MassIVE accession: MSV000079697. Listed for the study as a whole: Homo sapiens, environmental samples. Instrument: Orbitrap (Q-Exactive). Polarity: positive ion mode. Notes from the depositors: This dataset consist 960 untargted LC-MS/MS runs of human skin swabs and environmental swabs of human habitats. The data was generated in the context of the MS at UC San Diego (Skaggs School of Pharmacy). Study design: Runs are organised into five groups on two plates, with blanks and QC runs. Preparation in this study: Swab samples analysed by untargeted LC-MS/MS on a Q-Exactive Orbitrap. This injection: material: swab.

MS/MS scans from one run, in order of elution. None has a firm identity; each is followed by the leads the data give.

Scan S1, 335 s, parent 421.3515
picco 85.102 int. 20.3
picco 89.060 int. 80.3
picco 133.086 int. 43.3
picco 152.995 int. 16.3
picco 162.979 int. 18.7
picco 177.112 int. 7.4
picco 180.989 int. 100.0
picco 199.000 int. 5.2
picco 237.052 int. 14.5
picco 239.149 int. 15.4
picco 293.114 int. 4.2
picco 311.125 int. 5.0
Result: Likely formula C23H48O6 ([M+H]+, ion C23H49O6+). Class: Organooxygen compounds.
Candidates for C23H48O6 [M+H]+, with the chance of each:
2-[2-[2-[2-(2-tridecoxyethoxy)ethoxy]ethoxy]ethoxy]ethanol, CCCCCCCCCCCCCOCCOCCOCCOCCOCCO 26%
none of these 74%
Assigned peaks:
239.149 = C10H23O6+
85.102 = C6H13+

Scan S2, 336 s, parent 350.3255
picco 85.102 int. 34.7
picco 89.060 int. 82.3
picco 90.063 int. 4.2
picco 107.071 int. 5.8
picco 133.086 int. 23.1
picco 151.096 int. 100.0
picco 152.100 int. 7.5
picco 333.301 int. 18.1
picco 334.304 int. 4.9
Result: Tentatively 2-[2-(2-tridecoxyethoxy)ethoxy]ethanol, CCCCCCCCCCCCCOCCOCCOCCO or a related isomer (C19H40O4, [M+NH4]+).
Candidates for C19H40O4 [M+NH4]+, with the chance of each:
2-[2-(2-tridecoxyethoxy)ethoxy]ethanol, CCCCCCCCCCCCCOCCOCCOCCO 56%
2-[2-[2-(11-methyldodecoxy)ethoxy]ethoxy]ethanol, CC(C)CCCCCCCCCCOCCOCCOCCO 7%
none of these 37%
Assigned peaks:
333.301 = C19H41O4+
151.096 = C6H15O4+
107.071 = C4H11O3+
85.102 = C6H13+

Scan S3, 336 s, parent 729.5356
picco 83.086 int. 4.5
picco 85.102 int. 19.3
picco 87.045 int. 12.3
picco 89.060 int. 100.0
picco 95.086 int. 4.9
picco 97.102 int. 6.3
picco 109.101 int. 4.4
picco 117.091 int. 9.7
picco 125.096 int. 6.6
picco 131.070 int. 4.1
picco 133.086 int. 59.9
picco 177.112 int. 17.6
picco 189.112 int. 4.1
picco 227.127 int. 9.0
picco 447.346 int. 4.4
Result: Likely formula C37H76O13 ([M+H]+, ion C37H77O13+). Class: Organooxygen compounds. This scan alone may not settle the call.
Candidates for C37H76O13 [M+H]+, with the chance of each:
CCCCCCCCCCCCCOCCOCCOCCOCCOCCOCCOCCOCCOCCOCCOCCOCCO 17%
none of these 83%
Assigned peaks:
227.127 = C12H19O4+
189.112 = C9H17O4+
177.112 = C8H17O4+
131.070 = C6H11O3+
117.091 = C6H13O2+
109.101 = C8H13+
97.102 = C7H13+
95.086 = C7H11+
89.060 = C4H9O2+
87.045 = C4H7O2+
85.102 = C6H13+
83.086 = C6H11+

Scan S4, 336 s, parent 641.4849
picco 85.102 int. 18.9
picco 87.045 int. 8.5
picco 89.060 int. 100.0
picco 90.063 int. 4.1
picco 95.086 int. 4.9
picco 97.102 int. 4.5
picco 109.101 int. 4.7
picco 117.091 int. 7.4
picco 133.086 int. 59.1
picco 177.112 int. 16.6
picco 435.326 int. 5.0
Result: Likely formula C33H68O11 ([M+H]+, ion C33H69O11+). Class: Organooxygen compounds. This scan alone may not settle the call.
Candidates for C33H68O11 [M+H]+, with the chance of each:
C13-Alcohol-10-ethoxylate, CCCCCCCCCCCCCOCCOCCOCCOCCOCCOCCOCCOCCOCCOCCO 27%
none of these 73%
Assigned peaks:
177.112 = C8H17O4+
117.091 = C6H13O2+
109.101 = C8H13+
97.102 = C7H13+
95.086 = C7H11+
89.060 = C4H9O2+
87.045 = C4H7O2+
85.102 = C6H13+

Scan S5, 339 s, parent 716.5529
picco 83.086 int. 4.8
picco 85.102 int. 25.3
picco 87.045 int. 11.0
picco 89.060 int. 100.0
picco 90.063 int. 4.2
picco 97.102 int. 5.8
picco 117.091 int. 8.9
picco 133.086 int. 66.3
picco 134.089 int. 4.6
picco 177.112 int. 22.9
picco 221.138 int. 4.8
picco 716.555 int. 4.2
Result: Tentatively CCCCCCCCCCCCCCOCCOCCOCCOCCOCCOCCOCCOCCOCCOCCOCCO or a related isomer (C36H74O12, [M+NH4]+). Class: Organooxygen compounds.
Candidates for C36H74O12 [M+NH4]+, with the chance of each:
CCCCCCCCCCCCCCOCCOCCOCCOCCOCCOCCOCCOCCOCCOCCOCCO 68%
none of these 32%
Assigned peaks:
716.555 = C36H78NO12+ precursor
221.138 = C10H21O5+
177.112 = C8H17O4+
117.091 = C6H13O2+
97.102 = C7H13+
89.060 = C4H9O2+
87.045 = C4H7O2+
85.102 = C6H13+
83.086 = C6H11+

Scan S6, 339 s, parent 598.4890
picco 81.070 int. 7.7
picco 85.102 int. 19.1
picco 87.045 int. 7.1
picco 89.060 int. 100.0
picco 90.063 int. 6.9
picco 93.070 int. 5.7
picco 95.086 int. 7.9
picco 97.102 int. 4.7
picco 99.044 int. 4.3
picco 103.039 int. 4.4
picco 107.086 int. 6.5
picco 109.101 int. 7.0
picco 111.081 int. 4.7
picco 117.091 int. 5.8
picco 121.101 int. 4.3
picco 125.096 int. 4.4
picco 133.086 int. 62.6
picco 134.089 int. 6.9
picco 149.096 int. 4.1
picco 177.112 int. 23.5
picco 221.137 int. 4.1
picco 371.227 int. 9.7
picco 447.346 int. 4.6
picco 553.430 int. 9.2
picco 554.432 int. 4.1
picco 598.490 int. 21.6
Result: Tentatively CCCCCCCCCCCCCCCOCCOCCOCCOCCOCCOCCOCCOCCO or a related isomer (C31H64O9, [M+NH4]+). Class: Organooxygen compounds.
Candidates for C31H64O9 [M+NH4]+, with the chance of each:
CCCCCCCCCCCCCCCOCCOCCOCCOCCOCCOCCOCCOCCO 63%
none of these 37%
Assigned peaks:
598.490 = C31H68NO9+ precursor
553.430 = C29H61O9+
371.227 = C16H35O9+
117.091 = C6H13O2+
111.081 = C7H11O+
109.101 = C8H13+
107.086 = C8H11+
103.039 = C4H7O3+
99.044 = C5H7O2+
97.102 = C7H13+
95.086 = C7H11+
93.070 = C7H9+
87.045 = C4H7O2+
85.102 = C6H13+
81.070 = C6H9+

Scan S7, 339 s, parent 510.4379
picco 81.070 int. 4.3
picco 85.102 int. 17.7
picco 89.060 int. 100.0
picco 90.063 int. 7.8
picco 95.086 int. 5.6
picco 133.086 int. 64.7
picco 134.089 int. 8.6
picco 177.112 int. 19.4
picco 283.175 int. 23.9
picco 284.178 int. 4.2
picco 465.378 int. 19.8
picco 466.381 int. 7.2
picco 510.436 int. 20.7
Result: Likely formula C27H56O7 ([M+NH4]+, ion C27H60NO7+). This scan alone may not settle the call.
Candidates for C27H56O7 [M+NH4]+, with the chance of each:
CCCCCCCCCCCCCCCOCCOCCOCCOCCOCCOCCO 41%
none of these 59%
Assigned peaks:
510.436 = C27H60NO7+ precursor
465.378 = C25H53O7+
283.175 = C12H27O7+
95.086 = C7H11+
85.102 = C6H13+
81.070 = C6H9+

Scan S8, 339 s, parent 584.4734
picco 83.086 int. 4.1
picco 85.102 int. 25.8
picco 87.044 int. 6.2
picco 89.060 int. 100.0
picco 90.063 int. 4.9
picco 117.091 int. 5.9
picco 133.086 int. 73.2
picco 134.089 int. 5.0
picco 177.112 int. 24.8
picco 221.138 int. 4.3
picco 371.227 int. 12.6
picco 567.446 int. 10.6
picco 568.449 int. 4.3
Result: Tentatively CCCCCCCCCCCCCCOCCOCCOCCOCCOCCOCCOCCOCCO or a related isomer (C30H62O9, [M+NH4]+).
Candidates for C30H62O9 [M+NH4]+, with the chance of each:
CCCCCCCCCCCCCCOCCOCCOCCOCCOCCOCCOCCOCCO 64%
none of these 36%
Assigned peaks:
567.446 = C30H63O9+
371.227 = C16H35O9+
221.138 = C10H21O5+
177.112 = C8H17O4+
117.091 = C6H13O2+
89.060 = C4H9O2+
87.044 = C4H7O2+
85.102 = C6H13+
83.086 = C6H11+

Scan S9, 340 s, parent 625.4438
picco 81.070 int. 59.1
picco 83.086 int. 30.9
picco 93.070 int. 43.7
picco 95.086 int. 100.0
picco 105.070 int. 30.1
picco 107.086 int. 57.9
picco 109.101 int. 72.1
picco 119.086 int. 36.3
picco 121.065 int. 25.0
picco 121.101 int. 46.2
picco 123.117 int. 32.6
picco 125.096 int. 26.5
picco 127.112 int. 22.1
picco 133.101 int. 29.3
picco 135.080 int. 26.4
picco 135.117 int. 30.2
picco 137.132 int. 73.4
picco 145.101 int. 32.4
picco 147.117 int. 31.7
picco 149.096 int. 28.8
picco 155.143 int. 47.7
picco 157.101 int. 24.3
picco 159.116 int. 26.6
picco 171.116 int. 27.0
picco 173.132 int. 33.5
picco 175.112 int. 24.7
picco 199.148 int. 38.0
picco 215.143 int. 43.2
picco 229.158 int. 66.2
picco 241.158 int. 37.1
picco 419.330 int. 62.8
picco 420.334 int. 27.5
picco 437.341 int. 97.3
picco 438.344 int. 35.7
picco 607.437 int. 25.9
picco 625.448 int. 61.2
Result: Formula candidates: C39H61O6+ (96% of fragment height); C37H62NaO6+ (96% of fragment height). If right, neutral C39H60O6, [M+H]+. Assuming C39H61O6+: main product ions: 607.437 C39H59O5+, 437.341 C30H45O2+, 419.330 C30H43O+, 241.158 C17H21O+, 229.158 C16H21O+, 215.143 C15H19O+, 199.148 C15H19+, 175.112 C12H15O+, 173.132 C13H17+, 171.116 C13H15+, 159.116 C12H15+, 157.101 C12H13+, 155.143 C10H19O+, 147.117 C11H15+, 145.101 C11H13+, 137.132 C10H17+, 135.117 C10H15+, 127.112 C8H15O+, 123.117 C9H15+, 121.065 C8H9O+, 119.086 C9H11+, 109.101 C8H13+, 107.086 C8H11+, 105.070 C8H9+, 95.086 C7H11+, 93.070 C7H9+, 83.086 C6H11+, 81.070 C6H9+. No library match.

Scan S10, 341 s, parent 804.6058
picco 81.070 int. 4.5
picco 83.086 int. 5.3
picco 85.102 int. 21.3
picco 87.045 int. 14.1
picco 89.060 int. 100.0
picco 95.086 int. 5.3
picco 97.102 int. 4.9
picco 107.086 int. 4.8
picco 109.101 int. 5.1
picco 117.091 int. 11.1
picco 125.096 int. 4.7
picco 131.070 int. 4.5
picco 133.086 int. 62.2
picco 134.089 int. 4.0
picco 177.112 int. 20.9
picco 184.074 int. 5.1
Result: Best ion formula, uncertain: C40H86NO14+. This scan alone may not settle the call.
Candidates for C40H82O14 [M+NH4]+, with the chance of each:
CCCCCCCCCCCCCCOCCOCCOCCOCCOCCOCCOCCOCCOCCOCCOCCOCCOCCO 24%
none of these 76%
Assigned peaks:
177.112 = C8H17O4+
131.070 = C6H11O3+
117.091 = C6H13O2+
109.101 = C8H13+
107.086 = C8H11+
97.102 = C7H13+
95.086 = C7H11+
89.060 = C4H9O2+
87.045 = C4H7O2+
85.102 = C6H13+
83.086 = C6H11+
81.070 = C6H9+

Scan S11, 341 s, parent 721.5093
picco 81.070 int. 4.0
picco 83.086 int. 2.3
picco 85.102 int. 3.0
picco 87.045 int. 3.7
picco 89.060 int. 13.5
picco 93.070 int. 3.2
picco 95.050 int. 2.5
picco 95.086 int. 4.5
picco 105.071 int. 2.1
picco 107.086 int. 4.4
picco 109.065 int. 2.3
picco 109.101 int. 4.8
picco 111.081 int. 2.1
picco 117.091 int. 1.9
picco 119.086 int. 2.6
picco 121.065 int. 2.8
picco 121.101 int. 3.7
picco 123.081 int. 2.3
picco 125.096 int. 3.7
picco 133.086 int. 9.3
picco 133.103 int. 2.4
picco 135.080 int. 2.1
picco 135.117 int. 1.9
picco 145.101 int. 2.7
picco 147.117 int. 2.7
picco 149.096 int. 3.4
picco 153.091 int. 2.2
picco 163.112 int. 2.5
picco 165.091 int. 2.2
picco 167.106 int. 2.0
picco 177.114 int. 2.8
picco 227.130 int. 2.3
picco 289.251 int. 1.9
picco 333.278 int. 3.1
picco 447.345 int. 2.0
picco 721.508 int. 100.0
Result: Formula candidates: C38H73O12+ (96% of fragment height); C39H69N4O8+ (100% of fragment height). If right, neutral C38H72O12, [M+H]+. Assuming C38H73O12+: fragments: 333.278 C22H37O2+, 289.251 C20H33O+, 167.106 C10H15O2+, 165.091 C10H13O2+, 163.112 C11H15O+, 147.117 C11H15+, 145.101 C11H13+, 135.117 C10H15+, 121.065 C8H9O+, 119.086 C9H11+, 117.091 C6H13O2+, 111.081 C7H11O+, 109.101 C8H13+, 109.065 C7H9O+, 107.086 C8H11+, 95.086 C7H11+, 95.050 C6H7O+, 93.070 C7H9+, 89.060 C4H9O2+, 87.045 C4H7O2+, 85.102 C6H13+, 83.086 C6H11+, 81.070 C6H9+. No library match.

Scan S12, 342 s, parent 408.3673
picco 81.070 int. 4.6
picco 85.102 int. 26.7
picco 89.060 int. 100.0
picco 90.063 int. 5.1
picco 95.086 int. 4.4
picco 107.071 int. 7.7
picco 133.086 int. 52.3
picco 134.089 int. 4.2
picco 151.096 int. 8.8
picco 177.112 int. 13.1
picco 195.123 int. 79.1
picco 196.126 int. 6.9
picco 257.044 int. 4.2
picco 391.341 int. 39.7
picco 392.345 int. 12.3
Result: Tentatively 2-[2-[2-(2-tetradecoxyethoxy)ethoxy]ethoxy]ethanol, CCCCCCCCCCCCCCOCCOCCOCCOCCO or a related isomer (C22H46O5, [M+NH4]+).
Candidates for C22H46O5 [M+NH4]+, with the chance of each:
2-[2-[2-(2-tetradecoxyethoxy)ethoxy]ethoxy]ethanol, CCCCCCCCCCCCCCOCCOCCOCCOCCO 69%
none of these 31%
Assigned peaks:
391.341 = C22H47O5+
195.123 = C8H19O5+
151.096 = C6H15O4+
107.071 = C4H11O3+
95.086 = C7H11+
85.102 = C6H13+
81.070 = C6H9+

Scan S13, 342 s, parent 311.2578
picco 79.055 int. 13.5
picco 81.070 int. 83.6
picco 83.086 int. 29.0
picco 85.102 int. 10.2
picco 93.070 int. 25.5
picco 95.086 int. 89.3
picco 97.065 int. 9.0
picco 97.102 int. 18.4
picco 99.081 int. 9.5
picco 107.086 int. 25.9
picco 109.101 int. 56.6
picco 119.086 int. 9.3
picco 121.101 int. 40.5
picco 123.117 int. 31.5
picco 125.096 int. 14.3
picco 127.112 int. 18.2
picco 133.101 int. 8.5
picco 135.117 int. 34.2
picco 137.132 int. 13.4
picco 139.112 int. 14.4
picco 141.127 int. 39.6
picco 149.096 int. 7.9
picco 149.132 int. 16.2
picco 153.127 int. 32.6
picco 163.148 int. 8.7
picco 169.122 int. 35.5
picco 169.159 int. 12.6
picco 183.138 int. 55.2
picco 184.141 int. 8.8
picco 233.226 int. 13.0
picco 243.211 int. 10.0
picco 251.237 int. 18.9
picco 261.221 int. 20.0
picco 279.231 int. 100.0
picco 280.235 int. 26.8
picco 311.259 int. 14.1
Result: Probably FA 18:2;O methyl ester, C19H34O3, as [M+H]+.
Assigned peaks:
311.259 = C19H35O3+ precursor
279.231 = C18H31O2+
261.221 = C18H29O+
251.237 = C17H31O+
243.211 = C18H27+
233.226 = C17H29+
183.138 = C11H19O2+
169.159 = C11H21O+
169.122 = C10H17O2+
163.148 = C12H19+
153.127 = C10H17O+
149.132 = C11H17+
141.127 = C9H17O+
139.112 = C9H15O+
137.132 = C10H17+
135.117 = C10H15+
127.112 = C8H15O+
123.117 = C9H15+
119.086 = C9H11+
109.101 = C8H13+
107.086 = C8H11+
99.081 = C6H11O+
97.102 = C7H13+
97.065 = C6H9O+
95.086 = C7H11+
93.070 = C7H9+
85.102 = C6H13+
83.086 = C6H11+
81.070 = C6H9+
79.055 = C6H7+

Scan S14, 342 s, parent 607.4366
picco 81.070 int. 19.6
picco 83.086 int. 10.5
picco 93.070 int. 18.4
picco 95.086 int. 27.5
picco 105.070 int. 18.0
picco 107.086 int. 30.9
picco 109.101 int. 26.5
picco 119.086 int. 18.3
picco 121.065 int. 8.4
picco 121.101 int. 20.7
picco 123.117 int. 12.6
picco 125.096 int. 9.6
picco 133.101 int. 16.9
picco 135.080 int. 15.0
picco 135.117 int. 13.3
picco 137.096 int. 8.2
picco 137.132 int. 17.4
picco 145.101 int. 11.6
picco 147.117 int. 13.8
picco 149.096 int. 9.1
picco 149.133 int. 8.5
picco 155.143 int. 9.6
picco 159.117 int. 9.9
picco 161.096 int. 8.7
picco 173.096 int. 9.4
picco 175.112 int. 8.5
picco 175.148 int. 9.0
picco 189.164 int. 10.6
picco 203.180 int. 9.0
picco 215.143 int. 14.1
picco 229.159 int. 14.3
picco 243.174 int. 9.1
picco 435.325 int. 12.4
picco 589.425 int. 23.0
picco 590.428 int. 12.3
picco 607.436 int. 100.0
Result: Precursor loses H2O to 589.425. Formula candidates: C39H59O5+ (96% of fragment height). If right, neutral C39H58O5, [M+H]+. Assuming C39H59O5+: peaks explained: 589.425 C39H57O4+, 435.325 C30H43O2+, 243.174 C17H23O+, 229.159 C16H21O+, 215.143 C15H19O+, 203.180 C15H23+, 189.164 C14H21+, 175.148 C13H19+, 175.112 C12H15O+, 173.096 C12H13O+, 161.096 C11H13O+, 159.117 C12H15+, 155.143 C10H19O+, 149.133 C11H17+, 147.117 C11H15+, 145.101 C11H13+, 137.132 C10H17+, 137.096 C9H13O+, 135.117 C10H15+, 123.117 C9H15+, 121.065 C8H9O+, 119.086 C9H11+, 109.101 C8H13+, 107.086 C8H11+, 105.070 C8H9+, 95.086 C7H11+, 93.070 C7H9+, 83.086 C6H11+, 81.070 C6H9+. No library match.

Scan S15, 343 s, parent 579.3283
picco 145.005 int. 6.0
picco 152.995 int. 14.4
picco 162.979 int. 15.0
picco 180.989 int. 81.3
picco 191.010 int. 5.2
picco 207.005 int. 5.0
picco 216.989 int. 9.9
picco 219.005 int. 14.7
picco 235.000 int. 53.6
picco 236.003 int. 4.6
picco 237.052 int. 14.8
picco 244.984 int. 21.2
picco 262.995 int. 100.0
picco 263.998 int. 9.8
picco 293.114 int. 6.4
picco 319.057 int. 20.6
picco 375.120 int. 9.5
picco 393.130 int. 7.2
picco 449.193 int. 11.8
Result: Best ion formula, uncertain: C28H52O10P+.
Assigned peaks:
449.193 = C20H34O9P+
393.130 = C16H26O9P+
293.114 = C12H22O6P+
262.995 = C8H8O8P+
244.984 = C8H6O7P+
237.052 = C8H14O6P+
235.000 = C7H8O7P+
219.005 = C7H8O6P+
216.989 = C7H6O6P+
207.005 = C6H8O6P+
191.010 = C6H8O5P+
180.989 = C4H6O6P+
162.979 = C4H4O5P+
152.995 = C3H6O5P+
145.005 = C5H6O3P+

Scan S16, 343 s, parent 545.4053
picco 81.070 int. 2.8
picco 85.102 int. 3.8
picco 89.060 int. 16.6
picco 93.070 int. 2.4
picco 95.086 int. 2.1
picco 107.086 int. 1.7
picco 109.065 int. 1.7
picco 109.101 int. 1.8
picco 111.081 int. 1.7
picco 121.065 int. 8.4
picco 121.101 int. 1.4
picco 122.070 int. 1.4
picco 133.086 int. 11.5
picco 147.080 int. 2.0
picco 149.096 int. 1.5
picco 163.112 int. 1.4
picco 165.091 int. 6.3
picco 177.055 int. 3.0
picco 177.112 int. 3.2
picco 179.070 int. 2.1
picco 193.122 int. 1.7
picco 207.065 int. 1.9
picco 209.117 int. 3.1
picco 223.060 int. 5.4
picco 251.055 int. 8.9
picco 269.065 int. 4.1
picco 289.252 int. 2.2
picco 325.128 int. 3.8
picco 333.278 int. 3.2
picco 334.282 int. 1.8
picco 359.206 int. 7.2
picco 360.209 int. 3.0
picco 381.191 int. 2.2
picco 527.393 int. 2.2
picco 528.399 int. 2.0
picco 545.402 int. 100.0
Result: Low-mass fragments fit 121.065 C8H9O+, 111.081 C7H11O+, 109.101 C8H13+, 109.065 C7H9O+, 107.086 C8H11+, 95.086 C7H11+, 93.070 C7H9+, 89.060 C4H9O2+, 85.102 C6H13+, 81.070 C6H9+. Often a marker: 89.060 (polyethylene glycol unit); isomers are possible. No formula scored well. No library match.
